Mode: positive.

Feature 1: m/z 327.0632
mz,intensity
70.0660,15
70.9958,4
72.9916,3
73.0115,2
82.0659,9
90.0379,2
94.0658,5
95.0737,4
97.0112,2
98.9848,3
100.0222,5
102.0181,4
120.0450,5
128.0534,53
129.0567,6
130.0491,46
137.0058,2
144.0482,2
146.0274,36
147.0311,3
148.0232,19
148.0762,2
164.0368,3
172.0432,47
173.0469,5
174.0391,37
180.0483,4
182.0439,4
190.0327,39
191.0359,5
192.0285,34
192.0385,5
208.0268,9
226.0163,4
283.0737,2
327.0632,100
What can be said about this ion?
Fragments with one fitting formula: 94.0658 C6H8N+, 82.0659 C5H8N+. tR 769 s.

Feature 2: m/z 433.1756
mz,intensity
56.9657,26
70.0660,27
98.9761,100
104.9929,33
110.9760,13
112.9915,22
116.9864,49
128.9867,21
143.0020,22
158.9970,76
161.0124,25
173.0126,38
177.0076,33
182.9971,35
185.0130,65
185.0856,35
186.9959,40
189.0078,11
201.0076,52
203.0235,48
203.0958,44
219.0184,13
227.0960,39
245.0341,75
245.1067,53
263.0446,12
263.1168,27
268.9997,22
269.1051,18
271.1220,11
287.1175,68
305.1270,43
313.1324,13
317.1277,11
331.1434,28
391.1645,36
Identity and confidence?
Precursor loses C2H2O to 391.1645, C6H10O4 to 287.1175, C6H10O5 to 271.1220. tR 763 s.

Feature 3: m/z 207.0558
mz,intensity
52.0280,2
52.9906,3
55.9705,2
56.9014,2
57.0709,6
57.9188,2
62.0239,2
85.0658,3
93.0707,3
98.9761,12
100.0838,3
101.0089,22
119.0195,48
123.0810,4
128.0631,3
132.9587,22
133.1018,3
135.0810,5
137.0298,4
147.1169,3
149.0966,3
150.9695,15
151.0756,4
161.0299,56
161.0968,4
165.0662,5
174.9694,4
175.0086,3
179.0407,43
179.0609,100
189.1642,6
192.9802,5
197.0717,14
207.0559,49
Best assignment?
Likely phenazine-1-carboxylic acid, O=C(O)c1cccc2nc3ccccc3nc12 (C13H8N2O2, [M+H-H2O]+). Much of the strong signal is not assigned to this ion. tR 764 s.

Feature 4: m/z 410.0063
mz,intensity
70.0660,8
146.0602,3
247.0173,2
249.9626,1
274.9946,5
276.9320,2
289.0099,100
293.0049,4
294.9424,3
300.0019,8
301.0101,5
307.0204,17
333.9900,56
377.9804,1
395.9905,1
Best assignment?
Not annotated. tR 756 s.

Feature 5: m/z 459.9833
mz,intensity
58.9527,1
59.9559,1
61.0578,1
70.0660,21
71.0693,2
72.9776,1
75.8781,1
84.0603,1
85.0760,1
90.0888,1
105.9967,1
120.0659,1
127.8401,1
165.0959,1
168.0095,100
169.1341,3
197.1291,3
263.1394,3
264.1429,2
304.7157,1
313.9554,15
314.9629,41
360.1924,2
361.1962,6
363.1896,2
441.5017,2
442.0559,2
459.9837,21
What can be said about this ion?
Candidate ion formulas, none certain: C15H10NO14S+ (43% of fragment height). tR 754 s.

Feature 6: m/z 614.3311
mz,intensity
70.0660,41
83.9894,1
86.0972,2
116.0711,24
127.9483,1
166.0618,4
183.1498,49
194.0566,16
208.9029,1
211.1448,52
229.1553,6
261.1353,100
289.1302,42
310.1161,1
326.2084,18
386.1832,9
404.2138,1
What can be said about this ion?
Ion formula probably C30H44N7O7+. (p = 0.57). tR 766 s.
Annotated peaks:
- 70.0660 = C4H8N+
- 116.0711 = C5H10NO2+
- 183.1498 = C10H19N2O+
- 194.0566 = C8H8N3O3+
- 211.1448 = C11H19N2O2+
- 229.1553 = C11H21N2O3+
- 326.2084 = C16H28N3O4+
- 386.1832 = C19H24N5O4+

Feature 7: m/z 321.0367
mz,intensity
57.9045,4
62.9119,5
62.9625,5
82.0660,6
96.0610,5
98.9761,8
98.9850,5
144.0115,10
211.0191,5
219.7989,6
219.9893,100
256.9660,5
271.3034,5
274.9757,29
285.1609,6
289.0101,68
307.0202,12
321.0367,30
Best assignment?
Precursor loses CH4O to 289.0101. Fragments with one fitting formula: 82.0660 C5H8N+. Candidate ion formulas, none certain: C13H9N2O8+ (41% of fragment height). tR 761 s.

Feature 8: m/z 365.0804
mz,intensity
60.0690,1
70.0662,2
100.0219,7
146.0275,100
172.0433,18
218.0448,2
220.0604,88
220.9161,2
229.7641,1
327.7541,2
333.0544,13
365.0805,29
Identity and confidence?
Precursor loses CH4O to 333.0544. tR 768 s.

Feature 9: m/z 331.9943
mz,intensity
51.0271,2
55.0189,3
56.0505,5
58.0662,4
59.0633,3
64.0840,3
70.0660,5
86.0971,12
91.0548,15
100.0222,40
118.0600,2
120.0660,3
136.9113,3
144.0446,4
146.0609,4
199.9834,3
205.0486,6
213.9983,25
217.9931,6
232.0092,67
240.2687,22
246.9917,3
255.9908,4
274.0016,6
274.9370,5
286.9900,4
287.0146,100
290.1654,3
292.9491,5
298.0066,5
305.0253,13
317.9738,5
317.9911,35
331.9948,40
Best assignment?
Fragments with one fitting formula: 91.0548 C7H7+, 86.0971 C5H12N+. tR 755 s.

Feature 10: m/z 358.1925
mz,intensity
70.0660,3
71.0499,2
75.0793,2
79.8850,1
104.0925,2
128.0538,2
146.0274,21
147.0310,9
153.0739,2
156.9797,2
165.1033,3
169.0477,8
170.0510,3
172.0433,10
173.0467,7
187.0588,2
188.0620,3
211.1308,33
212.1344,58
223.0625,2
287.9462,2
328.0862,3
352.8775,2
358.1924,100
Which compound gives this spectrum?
Precursor loses C6H10O4 to 212.1344. Fragments with one fitting formula: 165.1033 C9H13N2O+, 70.0660 C4H8N+. tR 764 s.

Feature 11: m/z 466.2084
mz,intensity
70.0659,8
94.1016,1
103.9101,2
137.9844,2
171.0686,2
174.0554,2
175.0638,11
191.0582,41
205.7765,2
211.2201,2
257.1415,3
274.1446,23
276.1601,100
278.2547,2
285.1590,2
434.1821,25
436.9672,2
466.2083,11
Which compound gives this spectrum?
Ion formula probably C23H32NO9+. (p = 0.58). tR 765 s.
Annotated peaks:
- 70.0659 = C4H8N+
- 175.0638 = C10H9NO2+•
- 191.0582 = C10H9NO3+•
- 274.1446 = C16H20NO3+
- 276.1601 = C16H22NO3+
- 434.1821 = C22H28NO8+ (CH4O lost)
- 466.2083 = C23H32NO9+ precursor

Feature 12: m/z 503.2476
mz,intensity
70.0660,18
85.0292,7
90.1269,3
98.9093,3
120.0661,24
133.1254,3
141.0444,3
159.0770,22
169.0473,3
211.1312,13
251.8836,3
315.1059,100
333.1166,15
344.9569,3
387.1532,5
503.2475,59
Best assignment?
Fragments with one fitting formula: 159.0770 C6H11N2O3+, 120.0661 C4H10NO3+, 85.0292 C4H5O2+. tR 756 s.

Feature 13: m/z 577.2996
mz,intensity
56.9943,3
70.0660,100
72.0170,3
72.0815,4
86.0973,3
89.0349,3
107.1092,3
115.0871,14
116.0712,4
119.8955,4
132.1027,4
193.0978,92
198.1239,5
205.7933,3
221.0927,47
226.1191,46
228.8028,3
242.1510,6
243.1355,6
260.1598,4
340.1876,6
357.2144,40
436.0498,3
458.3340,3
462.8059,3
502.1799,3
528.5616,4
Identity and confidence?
Ion formula probably C27H41N6O8+. (p = 0.83). tR 771 s.
Annotated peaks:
- 70.0660 = C4H8N+
- 72.0815 = C4H10N+
- 115.0871 = C5H11N2O+
- 193.0978 = C10H13N2O2+
- 198.1239 = C9H16N3O2+
- 221.0927 = C11H13N2O3+
- 226.1191 = C10H16N3O3+
- 242.1510 = C11H20N3O3+
- 340.1876 = C16H26N3O5+
- 357.2144 = C16H29N4O5+

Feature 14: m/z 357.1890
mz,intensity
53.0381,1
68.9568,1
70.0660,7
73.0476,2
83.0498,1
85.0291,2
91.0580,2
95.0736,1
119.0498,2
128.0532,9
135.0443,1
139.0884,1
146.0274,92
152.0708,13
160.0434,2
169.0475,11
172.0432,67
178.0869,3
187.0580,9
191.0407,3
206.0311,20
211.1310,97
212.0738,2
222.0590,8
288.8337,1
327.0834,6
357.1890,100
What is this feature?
Ion formula probably C16H30NaO7+. Another ion of the same compound would help confirm this. tR 760 s.

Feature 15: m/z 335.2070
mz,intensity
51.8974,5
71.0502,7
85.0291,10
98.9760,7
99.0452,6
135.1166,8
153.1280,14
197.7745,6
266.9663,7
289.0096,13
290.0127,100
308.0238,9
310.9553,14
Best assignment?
Fragments with one fitting formula: 153.1280 C10H17O+, 85.0291 C4H5O2+. tR 767 s.

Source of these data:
Organism: Pseudomonas putida
MS platform: Q Exactive
Preparation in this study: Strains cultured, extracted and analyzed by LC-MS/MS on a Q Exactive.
Strain: NA-1
Project: Tiny Earth JGI strains Batch 1
Tags: Tiny Earth, JGI, Antibiotic Discovery
